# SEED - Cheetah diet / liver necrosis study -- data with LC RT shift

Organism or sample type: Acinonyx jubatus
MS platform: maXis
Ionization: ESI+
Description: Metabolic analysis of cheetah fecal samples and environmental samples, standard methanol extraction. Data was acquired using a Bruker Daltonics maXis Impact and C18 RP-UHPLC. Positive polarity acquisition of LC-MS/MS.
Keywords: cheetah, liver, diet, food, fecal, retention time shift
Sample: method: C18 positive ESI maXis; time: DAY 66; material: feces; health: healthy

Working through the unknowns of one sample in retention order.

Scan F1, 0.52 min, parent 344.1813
> 25 %: 86.0595 [C4H8NO+], 231.1336 [C10H19N2O4+]
5–25 %: 112.0489, 114.0550 [C5H8NO2+], 129.1002, 136.0620 [C7H8N2O+•], 143.0819 [C6H11N2O2+], 171.0776 [C10H9N3+•], 189.0856 [C7H13N2O4+], 199.1088 [C12H13N3+•], 209.0896, 232.1363, 344.1814 [precursor]
≤ 5 %: 175.0872
Interpretation: Ion C15H26N3O6+, likely [M+H]+ of C15H25N3O6; structure open. Class: Carboxylic acids and derivatives. Confidence 0.87.

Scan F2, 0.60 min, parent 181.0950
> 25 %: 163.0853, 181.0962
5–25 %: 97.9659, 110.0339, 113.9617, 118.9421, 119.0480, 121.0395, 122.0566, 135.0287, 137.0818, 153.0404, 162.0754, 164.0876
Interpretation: Small ions: 137.0818 C6H9N4+, 110.0339 C4H4N3O+. No confident formula. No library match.

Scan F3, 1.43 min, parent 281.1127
> 25 %: 120.0801 [C8H10N+]
5–25 %: 74.0251, 86.0942, 103.0517, 166.0866 [C9H12NO2+], 189.1019 [C11H13N2O+ (C2H4O4 lost)]
≤ 5 %: 102.9684, 121.0867
Interpretation: Ion formula probably C13H17N2O5+. This spectrum alone may not be enough to confirm it. Confidence 0.71.

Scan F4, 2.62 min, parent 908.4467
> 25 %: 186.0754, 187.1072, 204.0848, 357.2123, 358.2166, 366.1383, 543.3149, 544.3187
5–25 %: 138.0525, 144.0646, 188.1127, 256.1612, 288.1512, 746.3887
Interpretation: Small ions: 144.0646 C6H10NO3+. No confident formula. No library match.

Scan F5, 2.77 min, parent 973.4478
> 25 %: 408.1783, 810.8884, 811.3993, 891.9147, 892.4175 [C34H63N9NaO17+ (C4H3NO lost)]
5–25 %: 204.0867, 242.1484 [C11H20N3O3+], 295.1281, 409.1793, 495.2091, 737.4166, 811.8945, 892.9295, 973.4522 [precursor]
Interpretation: Ion formula probably C38H66N10NaO18+. Another ion of the same compound would help confirm this. Confidence 0.64.

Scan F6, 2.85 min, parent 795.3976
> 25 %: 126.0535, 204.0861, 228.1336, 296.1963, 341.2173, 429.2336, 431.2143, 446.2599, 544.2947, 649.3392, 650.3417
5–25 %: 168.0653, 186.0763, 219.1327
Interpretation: Losses from the precursor: C6H10O4 to 649.3392. Small ions: 168.0653 C8H10NO3+. No confident formula. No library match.

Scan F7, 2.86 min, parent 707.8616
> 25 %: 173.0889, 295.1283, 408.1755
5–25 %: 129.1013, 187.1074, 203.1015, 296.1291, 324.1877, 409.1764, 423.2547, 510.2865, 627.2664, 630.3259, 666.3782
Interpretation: No confident formula. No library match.

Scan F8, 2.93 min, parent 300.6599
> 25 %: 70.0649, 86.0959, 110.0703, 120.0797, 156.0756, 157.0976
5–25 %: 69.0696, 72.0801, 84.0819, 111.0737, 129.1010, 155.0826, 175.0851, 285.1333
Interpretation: Small ions: 86.0959 C5H12N+, 72.0801 C4H10N+, 70.0649 C4H8N+, 69.0696 C5H9+. No confident formula. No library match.

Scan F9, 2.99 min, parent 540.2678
> 25 %: 136.0747 [C8H10NO+], 223.1062 [C11H15N2O3+], 228.0984 [C11H16O5+•], 295.1636 [C15H23N2O4+]
5–25 %: 116.0701 [C5H10NO2+], 131.0796, 141.0635, 159.0759 [C6H11N2O3+], 173.0921 [C7H13N2O3+], 210.0866 [C9H12N3O3+], 217.1189, 224.1102, 251.0989, 391.1581 [C18H23N4O6+]
Interpretation: Tentatively CCC(C)C(NC(=O)C(C)NC(=O)C(Cc1ccc(O)cc1)NC(=O)C(N)CO)C(=O)NC(CO)C(=O)O or a related isomer (C24H37N5O9, [M+H]+). Class: Polypeptides. Confidence 0.51.

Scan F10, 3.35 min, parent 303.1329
> 25 %: 198.0910 [C13H12NO+], 243.1124 [C14H15N2O2+ (C2H4O2 lost)]
5–25 %: 120.0795 [C8H10N+], 175.0874, 180.1006 [C10H14NO2+], 199.0939, 215.1179 [C13H15N2O+ (C3H4O3 lost)], 226.0869, 228.0890 [C13H12N2O2+•], 229.0958 [C13H13N2O2+ (C3H6O2 lost)], 240.0933, 244.1175, 255.1113 [C15H15N2O2+ (CH4O2 lost)], 285.1209
Interpretation: Ion formula probably C16H19N2O4+. Confidence 0.70.
Possible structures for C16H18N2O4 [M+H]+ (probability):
- C=CC1=C(C)C(=O)NC1=CC1=C(C)C(CCC(=O)O)C(=O)N1: 0.06
- C=CC1=C(C)C(=CC2=C(C)C(CCC(=O)O)C(=O)N2)NC1=O: 0.05
- something else: 0.89

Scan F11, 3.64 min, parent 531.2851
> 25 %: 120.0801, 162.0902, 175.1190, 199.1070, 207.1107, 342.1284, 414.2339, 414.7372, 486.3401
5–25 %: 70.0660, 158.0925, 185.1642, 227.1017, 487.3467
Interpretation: Small ions: 120.0801 C8H10N+. No confident formula. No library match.

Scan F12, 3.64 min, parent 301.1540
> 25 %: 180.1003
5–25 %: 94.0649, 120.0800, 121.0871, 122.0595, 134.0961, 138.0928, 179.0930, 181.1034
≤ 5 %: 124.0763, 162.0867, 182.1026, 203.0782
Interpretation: Small ions: 134.0961 C9H12N+, 122.0595 C7H8NO+, 120.0800 C8H10N+, 94.0649 C6H8N+. No confident formula. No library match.

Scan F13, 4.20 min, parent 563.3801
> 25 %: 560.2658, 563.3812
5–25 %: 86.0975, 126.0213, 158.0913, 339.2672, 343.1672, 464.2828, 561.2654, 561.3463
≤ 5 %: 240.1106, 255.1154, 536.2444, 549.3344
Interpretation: Ion formula probably C30H51N4O6+. Another ion of the same compound would help confirm this.

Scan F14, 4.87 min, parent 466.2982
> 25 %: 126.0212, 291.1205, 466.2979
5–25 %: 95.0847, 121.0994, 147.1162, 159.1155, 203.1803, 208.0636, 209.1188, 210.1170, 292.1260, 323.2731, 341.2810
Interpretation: Small ions: 159.1155 C12H15+, 147.1162 C11H15+, 95.0847 C7H11+. No confident formula. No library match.

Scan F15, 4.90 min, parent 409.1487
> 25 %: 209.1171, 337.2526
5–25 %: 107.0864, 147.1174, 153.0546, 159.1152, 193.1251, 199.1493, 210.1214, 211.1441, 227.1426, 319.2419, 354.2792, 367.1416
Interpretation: Ion formula probably C20H25O9+. Another ion of the same compound would help confirm this.

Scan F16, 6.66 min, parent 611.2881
> 25 %: 311.1385 [C18H19N2O3+], 611.2871 [precursor]
5–25 %: 279.1151 [C22H15+], 312.1421, 313.1516 [C15H23NO6+•], 413.2617, 414.2652, 608.3307, 609.3301
≤ 5 %: 319.2246, 408.2154 [C25H30NO4+], 465.2215, 537.2546, 583.2935
Interpretation: Ion formula probably C35H39N4O6+. Confidence 0.61.
Possible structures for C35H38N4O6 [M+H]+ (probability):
- C=CC1=C(C)C(C=c2[nH]c(=Cc3[nH]c(C=C4NC(=O)C(C)=C4C=C)c(C)c3CCC(=O)OC)c(CCC(=O)OC)c2C)=NC1=O: 0.23
- C=CC1=C(C)C(=O)NC1=Cc1[nH]c(C=c2[nH]c(=CC3=NC(=O)C(C)=C3C=C)c(C)c2CC(C)C(=O)O)c(CC(C)C(=O)O)c1C: 0.10
- C=CC1=C(C)C(=O)NC1=Cc1[nH]c(C=c2[nH]c(=CC3=NC(=O)C(C)=C3C=C)c(C)c2CCC(=O)OC)c(CCC(=O)OC)c1C: 0.03
- something else: 0.64

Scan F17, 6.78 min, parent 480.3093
> 25 %: 165.0912 [C10H13O2+], 308.2951 [C20H38NO+], 309.2974
5–25 %: 109.1013 [C8H13+]
≤ 5 %: 135.1177, 137.1319, 191.1053, 205.1166, 381.2050, 420.2177, 425.3376
Interpretation: Ion C23H47NO7P+, likely [M+H]+ of C23H46NO7P; structure open. Class: Glycerophospholipids. Confidence 0.73.
Possible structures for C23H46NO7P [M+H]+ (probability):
- GP-NAE 18:1, CCCCCCCCC=CCCCCCCCC(=O)NCCOP(=O)(O)OCC(O)CO: 0.46
- CCCCCCCCCCCCCCCC=CC(=O)C(CN)OP(=O)(O)OCC(O)CO: 0.04
- something else: 0.50
